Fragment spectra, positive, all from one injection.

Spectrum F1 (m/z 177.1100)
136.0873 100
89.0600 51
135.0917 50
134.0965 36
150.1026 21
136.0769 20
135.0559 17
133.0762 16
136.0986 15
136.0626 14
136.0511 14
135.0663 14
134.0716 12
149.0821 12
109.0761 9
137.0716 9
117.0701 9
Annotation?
Possibly a dimer of the ion at 89.0600. Retention time: 703 s.

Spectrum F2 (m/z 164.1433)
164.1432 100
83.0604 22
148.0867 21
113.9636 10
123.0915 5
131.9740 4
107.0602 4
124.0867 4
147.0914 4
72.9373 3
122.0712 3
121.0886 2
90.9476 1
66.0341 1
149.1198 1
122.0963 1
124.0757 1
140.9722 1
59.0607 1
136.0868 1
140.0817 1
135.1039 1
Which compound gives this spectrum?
Best ion formula, uncertain: C11H18N+. Retention time: 706 s.

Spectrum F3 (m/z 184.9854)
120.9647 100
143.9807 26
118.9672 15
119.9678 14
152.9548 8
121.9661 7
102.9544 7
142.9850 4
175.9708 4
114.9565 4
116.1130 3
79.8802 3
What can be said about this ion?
Likely inorganic or metal-containing ion. (p = 0.80). Retention time: 686 s.

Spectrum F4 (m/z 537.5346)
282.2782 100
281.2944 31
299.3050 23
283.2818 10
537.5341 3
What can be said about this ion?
Fragments: 299.3050 C18H39N2O+, 282.2782 C18H36NO+, 281.2944 C18H37N2+. [M+H]+ of C34H68N2O2; a weak lead is N-[2-(hexadecanoylamino)ethyl]hexadecanamide, CCCCCCCCCCCCCCCC(=O)NCCNC(=O)CCCCCCCCCCCCCCC or something close to it. Likely class: Fatty Acyls. (p = 0.68). Retention time: 689 s.
Ranked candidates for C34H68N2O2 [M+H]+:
  N-[2-(hexadecanoylamino)ethyl]hexadecanamide, CCCCCCCCCCCCCCCC(=O)NCCNC(=O)CCCCCCCCCCCCCCC 0.68
  something else 0.32

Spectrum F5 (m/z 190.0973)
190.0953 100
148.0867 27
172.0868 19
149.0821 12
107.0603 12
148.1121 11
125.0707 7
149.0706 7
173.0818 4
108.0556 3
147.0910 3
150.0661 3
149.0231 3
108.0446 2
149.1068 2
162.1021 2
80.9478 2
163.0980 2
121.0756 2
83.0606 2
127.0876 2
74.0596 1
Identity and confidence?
Precursor loses H2O to 172.0868, C2H2O to 148.0867, HNCO to 147.0910. Retention time: 705 s.

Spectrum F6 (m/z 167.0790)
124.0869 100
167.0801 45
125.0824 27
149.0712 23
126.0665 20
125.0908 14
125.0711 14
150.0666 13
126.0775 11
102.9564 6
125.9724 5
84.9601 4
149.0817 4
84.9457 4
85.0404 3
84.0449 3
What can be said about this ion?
Not annotated. Retention time: 703 s.

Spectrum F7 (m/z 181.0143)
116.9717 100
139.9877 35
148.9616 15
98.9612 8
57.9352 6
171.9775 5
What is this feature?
Likely inorganic or metal-containing ion. (p = 0.80). Retention time: 699 s.

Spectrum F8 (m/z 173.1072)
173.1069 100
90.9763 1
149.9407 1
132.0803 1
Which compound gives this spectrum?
Best ion formula, uncertain: C11H13N2+. Retention time: 706 s.

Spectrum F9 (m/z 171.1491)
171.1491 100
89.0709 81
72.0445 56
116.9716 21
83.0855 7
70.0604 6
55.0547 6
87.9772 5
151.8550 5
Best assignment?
Assigned ions: 89.0709 C3H9N2O+, 83.0855 C6H11+, 72.0445 C3H6NO+, 55.0547 C4H7+. Likely formula C9H18N2O ([M+H]+, ion C9H19N2O+). (p = 0.88). Retention time: 672 s.
Ranked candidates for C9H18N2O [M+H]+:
  3-Cyclohexyl-1,1-dimethylurea, CN(C)C(=O)NC1CCCCC1 0.27
  something else 0.73

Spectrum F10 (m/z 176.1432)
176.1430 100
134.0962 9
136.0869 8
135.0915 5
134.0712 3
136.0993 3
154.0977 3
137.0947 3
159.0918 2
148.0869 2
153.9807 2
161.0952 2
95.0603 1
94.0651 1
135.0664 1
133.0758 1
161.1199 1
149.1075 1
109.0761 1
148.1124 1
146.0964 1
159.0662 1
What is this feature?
Precursor loses C3H6 to 134.0962. Ion formula C12H18N+; adduct and structure open. This scan alone may not settle the call. Retention time: 707 s.

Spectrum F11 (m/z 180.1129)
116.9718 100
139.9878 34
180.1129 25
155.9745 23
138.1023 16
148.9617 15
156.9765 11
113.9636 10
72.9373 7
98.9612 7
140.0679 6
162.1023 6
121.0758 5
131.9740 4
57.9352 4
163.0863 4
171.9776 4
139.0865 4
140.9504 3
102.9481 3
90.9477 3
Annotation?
Precursor loses C2H2O to 138.1023. Best ion formula, uncertain: C9H14N3O+. Much of the strong signal is not assigned to this ion. Retention time: 706 s.

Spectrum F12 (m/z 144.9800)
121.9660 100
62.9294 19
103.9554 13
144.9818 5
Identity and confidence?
Likely inorganic or metal-containing ion. This scan alone may not settle the call. (p = 0.78). Retention time: 688 s.

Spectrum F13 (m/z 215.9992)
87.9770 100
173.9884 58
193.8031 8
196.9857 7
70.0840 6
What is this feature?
Likely inorganic or metal-containing ion. (p = 0.65). Retention time: 694 s.

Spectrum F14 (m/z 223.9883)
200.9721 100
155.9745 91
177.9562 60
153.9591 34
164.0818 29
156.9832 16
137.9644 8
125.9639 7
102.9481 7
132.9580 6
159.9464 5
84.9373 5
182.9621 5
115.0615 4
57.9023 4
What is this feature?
Likely inorganic or metal-containing ion. (p = 0.80). Retention time: 705 s.

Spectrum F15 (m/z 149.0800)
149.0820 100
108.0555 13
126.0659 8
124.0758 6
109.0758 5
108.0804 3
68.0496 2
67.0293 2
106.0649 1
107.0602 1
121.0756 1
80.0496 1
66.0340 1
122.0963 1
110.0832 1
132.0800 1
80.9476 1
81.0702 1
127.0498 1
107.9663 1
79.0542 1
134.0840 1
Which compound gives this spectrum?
No annotation. Retention time: 703 s.

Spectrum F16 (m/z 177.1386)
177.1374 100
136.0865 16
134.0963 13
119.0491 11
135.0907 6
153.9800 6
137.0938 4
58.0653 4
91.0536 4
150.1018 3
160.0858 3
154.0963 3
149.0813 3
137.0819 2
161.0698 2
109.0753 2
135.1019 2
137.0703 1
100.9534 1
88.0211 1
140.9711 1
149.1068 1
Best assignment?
Precursor loses C3H6 to 135.0907. Peaks explained: 135.0907 C8H11N2+, 134.0963 C9H12N+, 58.0653 C3H8N+. Best ion formula, uncertain: C11H17N2+. Retention time: 705 s.

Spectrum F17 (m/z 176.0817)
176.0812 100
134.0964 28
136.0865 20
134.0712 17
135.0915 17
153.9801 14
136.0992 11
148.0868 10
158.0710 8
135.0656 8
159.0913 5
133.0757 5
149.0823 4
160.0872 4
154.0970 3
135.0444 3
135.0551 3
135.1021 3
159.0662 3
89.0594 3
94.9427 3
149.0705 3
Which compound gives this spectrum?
Precursor loses H2O to 158.0710, CO to 148.0868, C2H2O to 134.0712, HNCO to 133.0757. Peaks explained: 158.0710 C9H8N3+, 149.0705 C8H9N2O+, 148.0868 C8H10N3+, 135.0551 C7H7N2O+, 134.0712 C7H8N3+, 133.0757 C8H9N2+. Best ion formula, uncertain: C9H10N3O+. Retention time: 705 s.

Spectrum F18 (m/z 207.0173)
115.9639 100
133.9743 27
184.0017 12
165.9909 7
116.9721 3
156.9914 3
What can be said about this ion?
Likely inorganic or metal-containing ion. (p = 0.80). Retention time: 687 s.

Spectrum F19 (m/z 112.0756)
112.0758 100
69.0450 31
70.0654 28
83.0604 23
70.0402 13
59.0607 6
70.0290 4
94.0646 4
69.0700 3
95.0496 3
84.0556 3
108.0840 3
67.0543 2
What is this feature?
Precursor loses H2O to 94.0646, C2H2O to 70.0654, C3H6 to 70.0290, HNCO to 69.0700. Likely formula C6H9NO ([M+H]+, ion C6H10NO+). Retention time: 703 s.

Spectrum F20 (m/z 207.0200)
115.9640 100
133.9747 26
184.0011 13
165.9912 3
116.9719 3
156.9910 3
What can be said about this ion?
Likely inorganic or metal-containing ion. This scan alone may not settle the call. (p = 0.78). Retention time: 697 s.

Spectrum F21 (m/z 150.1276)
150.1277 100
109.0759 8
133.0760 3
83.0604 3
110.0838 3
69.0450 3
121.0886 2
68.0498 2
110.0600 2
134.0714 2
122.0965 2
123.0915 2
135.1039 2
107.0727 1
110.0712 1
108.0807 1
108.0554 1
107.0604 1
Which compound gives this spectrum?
Precursor loses C2H4 to 122.0965. Main product ions: 122.0965 C8H12N+, 68.0498 C4H6N+. Ion formula C10H16N+; adduct and structure open. Retention time: 705 s.

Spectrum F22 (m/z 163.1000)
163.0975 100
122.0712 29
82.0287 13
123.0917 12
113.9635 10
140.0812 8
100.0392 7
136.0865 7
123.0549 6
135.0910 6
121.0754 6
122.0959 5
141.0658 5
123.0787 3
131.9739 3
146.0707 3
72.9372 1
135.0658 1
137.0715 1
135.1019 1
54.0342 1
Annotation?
Peaks explained: 136.0865 C7H10N3+, 123.0917 C7H11N2+, 122.0712 C6H8N3+. Ion formula C8H11N4+; adduct and structure open. Retention time: 704 s.

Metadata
Species: Rattus
MS platform: Q Exactive
Preparation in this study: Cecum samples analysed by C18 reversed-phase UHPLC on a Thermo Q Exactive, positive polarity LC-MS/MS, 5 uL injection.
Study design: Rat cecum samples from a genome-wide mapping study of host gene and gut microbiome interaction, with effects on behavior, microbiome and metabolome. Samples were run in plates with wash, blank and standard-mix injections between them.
Run type: standard
Material: standard mix
Method: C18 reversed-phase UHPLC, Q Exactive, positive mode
Dataset: SEED - Rat Cecum
Tags: SEED, CMI, rat, cecum
Repository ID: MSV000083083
